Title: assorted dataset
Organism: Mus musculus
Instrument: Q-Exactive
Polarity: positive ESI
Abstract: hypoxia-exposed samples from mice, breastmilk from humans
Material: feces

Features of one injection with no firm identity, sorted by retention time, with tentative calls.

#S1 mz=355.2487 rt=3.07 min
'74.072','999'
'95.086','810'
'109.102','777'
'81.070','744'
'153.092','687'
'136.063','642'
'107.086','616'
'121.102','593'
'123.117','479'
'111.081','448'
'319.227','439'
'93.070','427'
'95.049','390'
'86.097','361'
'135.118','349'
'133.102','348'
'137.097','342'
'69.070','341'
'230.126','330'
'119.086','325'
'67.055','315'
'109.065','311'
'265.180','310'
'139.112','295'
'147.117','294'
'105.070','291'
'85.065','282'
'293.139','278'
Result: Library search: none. No confident formula. Losses from the precursor: 2 H2O to 319.227. Small ions: 147.117 C11H15+, 139.112 C9H15O+, 137.097 C9H13O+, 136.063 C5H6N5+, 135.118 C10H15+, 133.102 C10H13+, 123.117 C9H15+, 121.102 C9H13+, 119.086 C9H11+, 111.081 C7H11O+, 109.102 C8H13+, 109.065 C7H9O+, 107.086 C8H11+, 105.070 C8H9+, 95.086 C7H11+, 95.049 C6H7O+, 93.070 C7H9+, 86.097 C5H12N+, 85.065 C5H9O+, 81.070 C6H9+, 74.072 C2H8N3+, 69.070 C5H9+, 67.055 C5H7+. Often a marker: 136.063 (protonated adenine), 86.097 (leucine or isoleucine immonium); isomers are possible.

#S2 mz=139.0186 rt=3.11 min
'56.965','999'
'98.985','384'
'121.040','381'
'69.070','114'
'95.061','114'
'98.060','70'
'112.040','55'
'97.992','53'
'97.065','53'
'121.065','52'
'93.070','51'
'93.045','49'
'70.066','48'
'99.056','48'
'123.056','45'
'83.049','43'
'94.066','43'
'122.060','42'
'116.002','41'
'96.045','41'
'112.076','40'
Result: Reads as inorganic or metal-containing ion. A better scan would help confirm this.

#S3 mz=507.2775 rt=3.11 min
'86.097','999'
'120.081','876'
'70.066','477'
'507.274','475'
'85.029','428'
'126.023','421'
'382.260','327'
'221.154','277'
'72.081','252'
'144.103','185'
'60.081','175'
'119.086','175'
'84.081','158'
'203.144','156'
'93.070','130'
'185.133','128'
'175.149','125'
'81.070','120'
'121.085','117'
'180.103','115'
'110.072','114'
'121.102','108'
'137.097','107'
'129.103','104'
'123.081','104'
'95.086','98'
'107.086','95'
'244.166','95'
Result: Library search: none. No confident formula. Small ions: 144.103 C7H14NO2+, 137.097 C9H13O+, 129.103 C6H13N2O+, 123.081 C8H11O+, 121.102 C9H13+, 120.081 C8H10N+, 119.086 C9H11+, 110.072 C5H8N3+, 107.086 C8H11+, 95.086 C7H11+, 93.070 C7H9+, 86.097 C5H12N+, 85.029 C4H5O2+, 84.081 C5H10N+, 81.070 C6H9+, 72.081 C4H10N+, 70.066 C4H8N+, 60.081 C3H10N+. Often a marker: 120.081 (phenylalanine immonium), 86.097 (leucine or isoleucine immonium), 85.029 (the acylcarnitine marker); isomers are possible.

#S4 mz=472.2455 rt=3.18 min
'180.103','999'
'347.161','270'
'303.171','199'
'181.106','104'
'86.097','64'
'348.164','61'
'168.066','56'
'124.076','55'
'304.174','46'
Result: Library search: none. Tentative formulas, best first: C25H34N3O6+, score 0.48. Small ions: 168.066 C8H10NO3+, 124.076 C7H10NO+, 86.097 C5H12N+.

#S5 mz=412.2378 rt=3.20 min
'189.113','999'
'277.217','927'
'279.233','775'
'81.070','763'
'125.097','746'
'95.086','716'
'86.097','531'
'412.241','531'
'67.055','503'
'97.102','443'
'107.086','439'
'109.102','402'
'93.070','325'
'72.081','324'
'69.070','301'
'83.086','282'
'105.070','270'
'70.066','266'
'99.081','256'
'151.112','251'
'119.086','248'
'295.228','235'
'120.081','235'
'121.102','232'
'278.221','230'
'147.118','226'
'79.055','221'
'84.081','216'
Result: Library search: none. No confident formula. Small ions: 151.112 C10H15O+, 147.118 C11H15+, 125.097 C8H13O+, 121.102 C9H13+, 120.081 C8H10N+, 119.086 C9H11+, 109.102 C8H13+, 107.086 C8H11+, 105.070 C8H9+, 99.081 C6H11O+, 97.102 C7H13+, 95.086 C7H11+, 93.070 C7H9+, 86.097 C5H12N+, 84.081 C5H10N+, 83.086 C6H11+, 81.070 C6H9+, 79.055 C6H7+, 72.081 C4H10N+, 70.066 C4H8N+, 69.070 C5H9+, 67.055 C5H7+. Often a marker: 120.081 (phenylalanine immonium), 86.097 (leucine or isoleucine immonium), 84.081 (lysine or pipecolate immonium); isomers are possible.

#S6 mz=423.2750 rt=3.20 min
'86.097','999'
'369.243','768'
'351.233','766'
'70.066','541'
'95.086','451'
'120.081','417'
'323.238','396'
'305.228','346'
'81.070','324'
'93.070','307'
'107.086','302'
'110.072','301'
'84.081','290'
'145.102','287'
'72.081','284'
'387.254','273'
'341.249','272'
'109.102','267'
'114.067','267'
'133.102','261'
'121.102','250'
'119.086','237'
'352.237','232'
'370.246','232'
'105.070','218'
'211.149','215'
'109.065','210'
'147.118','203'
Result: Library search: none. Tentative formulas, best first: C25H35N4O2+, score 0.36. Losses from the precursor: 2 H2O to 387.254, 3 H2O to 369.243. Small ions: 147.118 C11H15+, 145.102 C11H13+, 133.102 C10H13+, 121.102 C9H13+, 120.081 C8H10N+, 119.086 C9H11+, 114.067 C4H8N3O+, 110.072 C5H8N3+, 109.102 C8H13+, 109.065 C7H9O+, 107.086 C8H11+, 105.070 C8H9+, 95.086 C7H11+, 93.070 C7H9+, 86.097 C5H12N+, 84.081 C5H10N+, 81.070 C6H9+, 72.081 C4H10N+, 70.066 C4H8N+. Often a marker: 120.081 (phenylalanine immonium), 110.072 (histidine immonium), 86.097 (leucine or isoleucine immonium); isomers are possible.

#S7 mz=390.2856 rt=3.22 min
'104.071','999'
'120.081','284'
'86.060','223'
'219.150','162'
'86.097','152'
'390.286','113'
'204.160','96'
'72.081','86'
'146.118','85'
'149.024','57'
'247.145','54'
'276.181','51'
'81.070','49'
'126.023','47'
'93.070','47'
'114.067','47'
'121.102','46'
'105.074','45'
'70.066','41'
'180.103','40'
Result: Tentative composition C20H40NO6+. A better scan would help confirm this.
Peak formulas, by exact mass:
70.066: C4H8N+
72.081: C4H10N+
81.070: C6H9+
86.060: C4H8NO+
86.097: C5H12N+
93.070: C7H9+
104.071: C4H10NO2+
120.081: C8H10N+
121.102: C9H13+
146.118: C7H16NO2+
149.024: C8H5O3+
180.103: C10H14NO2+
204.160: C10H22NO3+
276.181: C13H26NO5+
390.286: C20H40NO6+ precursor

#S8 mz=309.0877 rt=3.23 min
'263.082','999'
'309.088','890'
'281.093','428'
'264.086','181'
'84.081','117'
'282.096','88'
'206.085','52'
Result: Likely Flazin, O=C(O)c1cc2c([nH]c3ccccc32)c(-c2ccc(CO)o2)n1 (C17H12N2O4, [M+H]+). Class: Harmala alkaloids.
Peak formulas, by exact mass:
263.082: C16H11N2O2+
281.093: C16H13N2O3+
309.088: C17H13N2O4+ precursor
Possible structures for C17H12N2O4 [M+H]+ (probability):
Flazin, O=C(O)c1cc2c([nH]c3ccccc32)c(-c2ccc(CO)o2)n1 (0.79)
something else (0.21)
